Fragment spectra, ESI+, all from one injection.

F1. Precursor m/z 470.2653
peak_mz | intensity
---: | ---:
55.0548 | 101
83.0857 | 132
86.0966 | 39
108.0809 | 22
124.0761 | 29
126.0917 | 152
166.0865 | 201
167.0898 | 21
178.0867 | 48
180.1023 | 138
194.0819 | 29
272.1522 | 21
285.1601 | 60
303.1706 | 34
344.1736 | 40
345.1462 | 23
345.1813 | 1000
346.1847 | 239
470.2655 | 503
Best ion formula, uncertain: C26H36N3O5+. Possibly formed in the source. (p = 0.89). Observed at 197 s.
Peak formulas, by exact mass: 470.2655: C26H36N3O5+ precursor; 345.1813: C19H25N2O4+; 285.1601: C17H21N2O2+; 180.1023: C10H14NO2+; 178.0867: C10H12NO2+; 166.0865: C9H12NO2+; 126.0917: C7H12NO+; 83.0857: C6H11+; 55.0548: C4H7+

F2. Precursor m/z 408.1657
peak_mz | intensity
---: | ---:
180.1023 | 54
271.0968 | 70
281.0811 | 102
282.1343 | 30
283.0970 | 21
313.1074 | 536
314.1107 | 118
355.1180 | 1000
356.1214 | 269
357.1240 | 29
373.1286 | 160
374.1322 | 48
Tentatively COc1cc(CCC(=O)O)cc(-c2cc(CCC(=O)O)cc(OC)c2O)c1O (C20H22O8, [M+NH4]+). (p = 0.64). Observed at 197 s.
Candidates for C20H22O8 [M+NH4]+, with the chance of each: COc1cc(CCC(=O)O)cc(-c2cc(CCC(=O)O)cc(OC)c2O)c1O 64%; not listed 36%
Peak formulas, by exact mass: 373.1286: C20H21O7+ (loss of H2O + NH3); 355.1180: C20H19O6+ (loss of 2 H2O + NH3); 313.1074: C18H17O5+ (loss of C2H9NO3); 281.0811: C17H13O4+; 271.0968: C16H15O4+; 180.1023: C10H14NO2+

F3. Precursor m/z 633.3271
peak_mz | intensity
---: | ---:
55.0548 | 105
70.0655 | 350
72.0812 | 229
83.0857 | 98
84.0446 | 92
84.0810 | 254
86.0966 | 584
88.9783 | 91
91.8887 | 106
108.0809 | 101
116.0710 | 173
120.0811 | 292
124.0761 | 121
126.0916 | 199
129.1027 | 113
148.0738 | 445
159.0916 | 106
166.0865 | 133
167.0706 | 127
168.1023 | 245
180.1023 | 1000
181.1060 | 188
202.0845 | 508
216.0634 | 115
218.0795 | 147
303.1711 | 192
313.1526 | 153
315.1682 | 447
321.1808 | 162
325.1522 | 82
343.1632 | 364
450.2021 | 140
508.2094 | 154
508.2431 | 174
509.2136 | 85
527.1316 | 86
Ion C33H46N4NaO7+, likely [M+Na]+ of C33H46N4O7; structure open. Class: Tetrapyrroles and derivatives. Another ion of the same compound would help confirm this. (p = 0.83). Observed at 198 s.
Peak formulas, by exact mass: 508.2431: C26H35N3NaO6+; 321.1808: C17H25N2O4+; 313.1526: C16H22N2NaO3+; 303.1711: C17H23N2O3+; 218.0795: C10H13NNaO3+; 216.0634: C10H11NNaO3+; 202.0845: C10H13NNaO2+; 180.1023: C10H14NO2+; 168.1023: C9H14NO2+; 167.0706: C9H11O3+; 166.0865: C9H12NO2+; 159.0916: C10H11N2+; 148.0738: C7H11NNaO+; 129.1027: C6H13N2O+; 126.0916: C7H12NO+; 124.0761: C7H10NO+; 120.0811: C8H10N+; 116.0710: C5H10NO2+; 108.0809: C7H10N+; 86.0966: C5H12N+; 84.0810: C5H10N+; 84.0446: C4H6NO+; 83.0857: C6H11+; 72.0812: C4H10N+; 70.0655: C4H8N+; 55.0548: C4H7+

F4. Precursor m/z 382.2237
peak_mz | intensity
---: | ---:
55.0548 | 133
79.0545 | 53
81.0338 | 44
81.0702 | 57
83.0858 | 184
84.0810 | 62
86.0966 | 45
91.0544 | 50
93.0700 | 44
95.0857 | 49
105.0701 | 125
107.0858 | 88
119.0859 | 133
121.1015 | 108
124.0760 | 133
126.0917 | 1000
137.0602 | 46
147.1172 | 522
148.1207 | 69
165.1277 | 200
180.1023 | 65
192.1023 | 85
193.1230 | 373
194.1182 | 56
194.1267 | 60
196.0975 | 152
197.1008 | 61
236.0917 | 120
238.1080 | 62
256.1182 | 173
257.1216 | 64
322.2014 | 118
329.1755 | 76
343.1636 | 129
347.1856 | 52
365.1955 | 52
Ion C20H32NO6+, likely [M+H]+ of C20H31NO6; structure open. A better scan would help confirm this. (p = 0.78). Observed at 199 s.
Peak formulas, by exact mass: 365.1955: C20H29O6+ (loss of NH3); 347.1856: C20H27O5+ (loss of H2O + NH3); 329.1755: C20H25O4+ (loss of 2 H2O + NH3); 322.2014: C18H28NO4+ (loss of C2H4O2); 256.1182: C12H18NO5+; 238.1080: C12H16NO4+; 236.0917: C12H14NO4+; 196.0975: C10H14NO3+; 194.1182: C11H16NO2+; 193.1230: C12H17O2+; 192.1023: C11H14NO2+; 180.1023: C10H14NO2+; 165.1277: C11H17O+; 147.1172: C11H15+; 137.0602: C8H9O2+; 126.0917: C7H12NO+; 124.0760: C7H10NO+; 121.1015: C9H13+; 119.0859: C9H11+; 107.0858: C8H11+; 105.0701: C8H9+; 95.0857: C7H11+; 93.0700: C7H9+; 91.0544: C7H7+; 86.0966: C5H12N+; 84.0810: C5H10N+; 83.0858: C6H11+; 81.0702: C6H9+; 81.0338: C5H5O+; 79.0545: C6H7+; 55.0548: C4H7+

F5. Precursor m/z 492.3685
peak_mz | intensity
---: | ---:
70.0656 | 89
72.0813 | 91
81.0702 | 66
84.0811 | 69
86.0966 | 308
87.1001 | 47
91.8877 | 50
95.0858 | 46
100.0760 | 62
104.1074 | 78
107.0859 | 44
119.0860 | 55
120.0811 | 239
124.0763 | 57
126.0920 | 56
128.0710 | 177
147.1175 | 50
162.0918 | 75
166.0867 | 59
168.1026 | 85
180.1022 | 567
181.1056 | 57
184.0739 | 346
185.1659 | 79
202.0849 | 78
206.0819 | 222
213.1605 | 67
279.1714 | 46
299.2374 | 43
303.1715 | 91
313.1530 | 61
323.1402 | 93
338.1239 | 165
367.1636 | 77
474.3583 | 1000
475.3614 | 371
Losses from the precursor: H2O to 474.3583. Low-mass fragments fit 168.1026 C9H14NO2+, 147.1175 C11H15+, 128.0710 C6H10NO2+, 126.0920 C7H12NO+, 124.0763 C7H10NO+, 120.0811 C8H10N+, 119.0860 C9H11+, 104.1074 C5H14NO+, 100.0760 C5H10NO+, 86.0966 C5H12N+, 84.0811 C5H10N+, 81.0702 C6H9+, 72.0813 C4H10N+, 70.0656 C4H8N+. Observed at 199 s.

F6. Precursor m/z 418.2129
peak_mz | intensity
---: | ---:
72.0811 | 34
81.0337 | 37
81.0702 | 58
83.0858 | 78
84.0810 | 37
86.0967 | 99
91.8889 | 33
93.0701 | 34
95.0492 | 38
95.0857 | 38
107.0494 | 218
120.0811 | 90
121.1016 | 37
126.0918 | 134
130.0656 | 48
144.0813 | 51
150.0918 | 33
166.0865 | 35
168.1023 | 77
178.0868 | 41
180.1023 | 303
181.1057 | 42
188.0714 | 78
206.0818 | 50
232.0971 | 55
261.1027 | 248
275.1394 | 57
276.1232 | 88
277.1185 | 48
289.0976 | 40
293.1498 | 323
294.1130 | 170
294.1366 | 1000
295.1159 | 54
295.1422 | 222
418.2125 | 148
Low-mass fragments fit 144.0813 C10H10N+, 126.0918 C7H12NO+, 120.0811 C8H10N+, 107.0494 C7H7O+, 86.0967 C5H12N+, 83.0858 C6H11+, 81.0702 C6H9+. Observed at 199 s.

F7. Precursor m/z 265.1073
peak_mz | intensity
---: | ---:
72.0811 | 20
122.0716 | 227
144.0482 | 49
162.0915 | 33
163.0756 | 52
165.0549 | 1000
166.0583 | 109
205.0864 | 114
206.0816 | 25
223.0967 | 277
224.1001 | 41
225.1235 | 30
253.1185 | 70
Ion C14H17O5+, likely [M+H]+ of C14H16O5; structure open. (p = 0.73). Observed at 200 s.
Peak formulas, by exact mass: 223.0967: C12H15O4+ (loss of C2H2O); 205.0864: C12H13O3+ (loss of C2H4O2); 165.0549: C9H9O3+; 163.0756: C10H11O2+

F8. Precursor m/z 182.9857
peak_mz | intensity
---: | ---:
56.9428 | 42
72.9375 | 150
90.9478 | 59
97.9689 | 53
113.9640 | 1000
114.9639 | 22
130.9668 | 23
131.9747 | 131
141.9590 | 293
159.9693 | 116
Likely inorganic or metal-containing ion. (p = 0.80). Observed at 200 s.

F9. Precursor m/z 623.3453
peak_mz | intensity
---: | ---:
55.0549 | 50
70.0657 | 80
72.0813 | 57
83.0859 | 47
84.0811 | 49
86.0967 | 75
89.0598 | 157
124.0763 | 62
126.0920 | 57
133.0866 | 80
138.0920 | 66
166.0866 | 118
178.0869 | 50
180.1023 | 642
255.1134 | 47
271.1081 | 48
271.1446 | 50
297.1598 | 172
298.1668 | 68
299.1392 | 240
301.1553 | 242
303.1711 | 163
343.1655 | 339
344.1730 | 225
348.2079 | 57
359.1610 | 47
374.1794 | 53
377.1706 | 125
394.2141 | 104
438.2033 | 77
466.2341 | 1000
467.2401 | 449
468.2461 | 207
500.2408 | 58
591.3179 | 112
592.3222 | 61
Best ion formula, uncertain: C34H47N4O7+. (p = 0.66). Observed at 201 s.
Peak formulas, by exact mass: 591.3179: C33H43N4O6+ (loss of CH4O); 500.2408: C26H34N3O7+; 466.2341: C26H32N3O5+; 438.2033: C24H28N3O5+; 394.2141: C23H28N3O3+; 377.1706: C19H25N2O6+; 359.1610: C19H23N2O5+; 348.2079: C22H26N3O+; 344.1730: C19H24N2O4+•; 343.1655: C19H23N2O4+; 303.1711: C17H23N2O3+; 301.1553: C17H21N2O3+; 299.1392: C17H19N2O3+; 297.1598: C18H21N2O2+; 271.1446: C16H19N2O2+; 271.1081: C15H15N2O3+; 255.1134: C15H15N2O2+; 180.1023: C10H14NO2+; 178.0869: C10H12NO2+; 166.0866: C9H12NO2+; 138.0920: C8H12NO+; 126.0920: C7H12NO+; 124.0763: C7H10NO+; 86.0967: C5H12N+; 84.0811: C5H10N+; 83.0859: C6H11+; 72.0813: C4H10N+; 70.0657: C4H8N+; 55.0549: C4H7+

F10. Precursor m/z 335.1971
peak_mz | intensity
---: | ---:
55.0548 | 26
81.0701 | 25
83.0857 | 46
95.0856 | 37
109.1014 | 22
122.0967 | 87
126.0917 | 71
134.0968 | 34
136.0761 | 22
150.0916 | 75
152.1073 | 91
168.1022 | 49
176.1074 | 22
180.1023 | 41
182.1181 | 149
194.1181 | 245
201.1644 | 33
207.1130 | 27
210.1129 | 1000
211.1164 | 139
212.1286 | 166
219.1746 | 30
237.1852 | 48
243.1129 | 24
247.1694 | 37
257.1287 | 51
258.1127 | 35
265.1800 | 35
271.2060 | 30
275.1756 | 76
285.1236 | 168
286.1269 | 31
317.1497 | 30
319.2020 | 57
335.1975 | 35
Low-mass fragments fit 152.1073 C9H14NO+, 150.0916 C9H12NO+, 126.0917 C7H12NO+, 122.0967 C8H12N+. Ranked ion formulas (unconfirmed): C18H27N2O4+ (88% of fragment height). Observed at 201 s.

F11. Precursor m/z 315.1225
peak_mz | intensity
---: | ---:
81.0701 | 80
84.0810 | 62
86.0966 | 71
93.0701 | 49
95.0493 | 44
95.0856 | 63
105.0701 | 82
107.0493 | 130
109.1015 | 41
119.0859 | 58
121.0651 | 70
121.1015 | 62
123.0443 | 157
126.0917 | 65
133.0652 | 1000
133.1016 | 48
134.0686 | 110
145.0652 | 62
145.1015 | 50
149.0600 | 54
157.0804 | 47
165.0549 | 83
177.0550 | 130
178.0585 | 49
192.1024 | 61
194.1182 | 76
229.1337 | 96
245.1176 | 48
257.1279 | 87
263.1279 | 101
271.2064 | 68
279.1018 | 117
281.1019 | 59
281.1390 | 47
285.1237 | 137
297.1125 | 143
Ion C18H19O5+, likely [M+H]+ of C18H18O5; structure open. A better scan would help confirm this. (p = 0.75). Observed at 201 s.
Candidates for C18H18O5 [M+H]+, with the chance of each: 5-Hydroxyenterolactone, O=C1OCC(Cc2cccc(O)c2)C1Cc1cc(O)cc(O)c1 15%; 6-Hydroxyenterolactone, O=C1OCC(Cc2cccc(O)c2)C1Cc1cc(O)ccc1O 10%; 4-Hydroxyenterolactone, O=C1OCC(Cc2cccc(O)c2)C1Cc1ccc(O)c(O)c1 6%; 3-hydroxy-3,4-bis[(3-hydroxyphenyl)methyl]oxolan-2-one, O=C1OCC(Cc2cccc(O)c2)C1(O)Cc1cccc(O)c1 5%; 2-Hydroxyenterolactone, O=C1OCC(Cc2cccc(O)c2)C1Cc1cccc(O)c1O 4%; not listed 60%
Peak formulas, by exact mass: 297.1125: C18H17O4+ (loss of H2O); 279.1018: C18H15O3+ (loss of 2 H2O); 245.1176: C15H17O3+ (loss of C3H2O2); 177.0550: C10H9O3+; 165.0549: C9H9O3+; 149.0600: C9H9O2+; 145.1015: C11H13+; 145.0652: C10H9O+; 133.1016: C10H13+; 133.0652: C9H9O+; 123.0443: C7H7O2+; 121.1015: C9H13+; 121.0651: C8H9O+; 119.0859: C9H11+; 109.1015: C8H13+; 107.0493: C7H7O+; 105.0701: C8H9+; 95.0856: C7H11+; 95.0493: C6H7O+; 93.0701: C7H9+; 81.0701: C6H9+

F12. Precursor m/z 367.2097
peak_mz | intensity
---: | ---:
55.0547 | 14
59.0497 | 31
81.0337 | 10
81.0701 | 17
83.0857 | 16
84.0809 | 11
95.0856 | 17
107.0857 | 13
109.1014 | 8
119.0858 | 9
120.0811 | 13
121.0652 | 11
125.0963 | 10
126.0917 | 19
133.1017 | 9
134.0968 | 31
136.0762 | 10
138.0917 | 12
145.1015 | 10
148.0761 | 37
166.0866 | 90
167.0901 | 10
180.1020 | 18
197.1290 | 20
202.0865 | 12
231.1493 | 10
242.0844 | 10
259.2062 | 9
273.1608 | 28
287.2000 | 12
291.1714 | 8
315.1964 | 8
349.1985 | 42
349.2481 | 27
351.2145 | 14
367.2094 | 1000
Losses from the precursor: H2O to 349.1985. Low-mass fragments fit 145.1015 C11H13+, 138.0917 C8H12NO+, 136.0762 C8H10NO+, 134.0968 C9H12N+, 133.1017 C10H13+, 126.0917 C7H12NO+, 125.0963 C8H13O+, 121.0652 C8H9O+, 120.0811 C8H10N+, 119.0858 C9H11+, 109.1014 C8H13+, 107.0857 C8H11+, 95.0856 C7H11+, 84.0809 C5H10N+, 83.0857 C6H11+, 81.0701 C6H9+, 81.0337 C5H5O+, 59.0497 C3H7O+, 55.0547 C4H7+. Observed at 201 s.

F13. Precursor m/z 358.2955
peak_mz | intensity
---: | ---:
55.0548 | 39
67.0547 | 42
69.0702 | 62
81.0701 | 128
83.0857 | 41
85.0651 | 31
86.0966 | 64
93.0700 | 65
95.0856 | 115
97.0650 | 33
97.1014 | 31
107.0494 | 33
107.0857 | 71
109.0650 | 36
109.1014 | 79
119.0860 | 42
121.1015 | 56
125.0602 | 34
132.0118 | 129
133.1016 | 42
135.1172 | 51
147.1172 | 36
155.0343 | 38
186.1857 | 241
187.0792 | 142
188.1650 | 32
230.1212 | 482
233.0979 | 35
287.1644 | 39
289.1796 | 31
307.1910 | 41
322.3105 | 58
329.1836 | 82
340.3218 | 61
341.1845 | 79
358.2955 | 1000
Low-mass fragments fit 155.0343 C7H7O4+, 147.1172 C11H15+, 135.1172 C10H15+, 133.1016 C10H13+, 125.0602 C7H9O2+, 121.1015 C9H13+, 119.0860 C9H11+, 109.1014 C8H13+, 109.0650 C7H9O+, 107.0857 C8H11+, 107.0494 C7H7O+, 97.1014 C7H13+, 97.0650 C6H9O+, 95.0856 C7H11+, 93.0700 C7H9+, 86.0966 C5H12N+, 85.0651 C5H9O+, 83.0857 C6H11+, 81.0701 C6H9+, 69.0702 C5H9+, 67.0547 C5H7+, 55.0548 C4H7+. Observed at 202 s.

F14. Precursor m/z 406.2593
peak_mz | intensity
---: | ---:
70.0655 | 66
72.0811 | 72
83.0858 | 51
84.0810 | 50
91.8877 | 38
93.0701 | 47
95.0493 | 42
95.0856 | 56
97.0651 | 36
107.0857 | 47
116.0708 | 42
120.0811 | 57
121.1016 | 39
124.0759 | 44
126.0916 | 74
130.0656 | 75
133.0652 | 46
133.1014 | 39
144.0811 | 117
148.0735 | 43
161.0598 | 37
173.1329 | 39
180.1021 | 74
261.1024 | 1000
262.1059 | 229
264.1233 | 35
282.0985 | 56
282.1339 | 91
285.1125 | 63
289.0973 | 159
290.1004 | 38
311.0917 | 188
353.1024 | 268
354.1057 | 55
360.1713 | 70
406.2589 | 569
Low-mass fragments fit 144.0811 C10H10N+, 130.0656 C9H8N+, 126.0916 C7H12NO+, 120.0811 C8H10N+, 95.0856 C7H11+, 84.0810 C5H10N+, 83.0858 C6H11+, 72.0811 C4H10N+, 70.0655 C4H8N+. Observed at 203 s.

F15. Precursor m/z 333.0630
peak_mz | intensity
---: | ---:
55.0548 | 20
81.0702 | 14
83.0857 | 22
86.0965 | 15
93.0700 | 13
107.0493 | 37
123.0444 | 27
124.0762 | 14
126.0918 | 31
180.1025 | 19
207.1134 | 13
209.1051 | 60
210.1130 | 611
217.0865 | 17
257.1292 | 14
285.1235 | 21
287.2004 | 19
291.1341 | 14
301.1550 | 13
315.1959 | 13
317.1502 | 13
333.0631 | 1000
Best ion formula, uncertain: C12H14N4NaO4S+. A better scan would help confirm this. Observed at 203 s.

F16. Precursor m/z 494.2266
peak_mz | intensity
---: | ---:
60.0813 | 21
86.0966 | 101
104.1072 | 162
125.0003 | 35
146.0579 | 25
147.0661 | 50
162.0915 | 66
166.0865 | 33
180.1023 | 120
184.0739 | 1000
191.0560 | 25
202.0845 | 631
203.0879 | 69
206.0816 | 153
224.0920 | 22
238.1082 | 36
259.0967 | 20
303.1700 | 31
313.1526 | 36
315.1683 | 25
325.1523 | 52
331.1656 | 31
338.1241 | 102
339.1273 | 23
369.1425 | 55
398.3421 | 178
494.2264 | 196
Low-mass fragments fit 104.1072 C5H14NO+, 86.0966 C5H12N+. Ranked ion formulas (unconfirmed): C25H33N3NaO6+ (93% of fragment height). Observed at 203 s.

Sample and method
Species: Homo sapiens
MS platform: Q Exactive
Method: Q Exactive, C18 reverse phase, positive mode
Material form: lyophilized
Treatment: omnivore diet
Extract: methanol-water (1:1)
Material: feces
Title: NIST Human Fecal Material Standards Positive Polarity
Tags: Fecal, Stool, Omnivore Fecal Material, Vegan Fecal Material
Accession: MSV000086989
